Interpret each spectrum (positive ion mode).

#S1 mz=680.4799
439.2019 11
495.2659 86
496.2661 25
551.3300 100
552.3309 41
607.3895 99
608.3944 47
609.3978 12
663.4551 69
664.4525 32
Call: Tentative composition C42H67NO4P+. tR 11.8 min.

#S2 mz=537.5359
281.2913 20
282.2788 100 C18H36NO+
283.2823 28
284.2815 5
299.3054 25 C18H39N2O+
300.3134 4
537.5330 5 precursor
Call: [M+H]+ of C34H68N2O2; a weak lead is N-[2-(hexadecanoylamino)ethyl]hexadecanamide, CCCCCCCCCCCCCCCC(=O)NCCNC(=O)CCCCCCCCCCCCCCC or something close to it. Likely class: Fatty Acyls. tR 12.0 min.
Chance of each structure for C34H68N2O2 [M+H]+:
  N-[2-(hexadecanoylamino)ethyl]hexadecanamide, CCCCCCCCCCCCCCCC(=O)NCCNC(=O)CCCCCCCCCCCCCCC: 68%
  other: 32%

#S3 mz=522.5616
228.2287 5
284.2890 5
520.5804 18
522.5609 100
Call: Tentative composition C35H72NO+. tR 12.6 min.

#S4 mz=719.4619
120.9656 26
148.9977 17 C2H7NaO4P+
575.5038 14 C37H67O4+
597.4830 21 C37H66NaO4+
599.5023 83
600.5054 36
621.4838 100 C39H66NaO4+ (H3PO4 lost)
622.4863 44
717.4481 12
719.4611 65 precursor
Call: Probably PA 36:4, C39H69O8P, as [M+Na]+. Another ion of the same compound would help confirm this. tR 12.9 min.

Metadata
Source given for the study: food metagenome
MS platform: maXis
Material: beverage
Setting: liquid
Method: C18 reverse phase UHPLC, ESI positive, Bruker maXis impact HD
Extract: ethanol-water (9:1)
Food category: beverage_nonalcoholic
Title: GFOP - Food - Beverage - Data set 1
Accession: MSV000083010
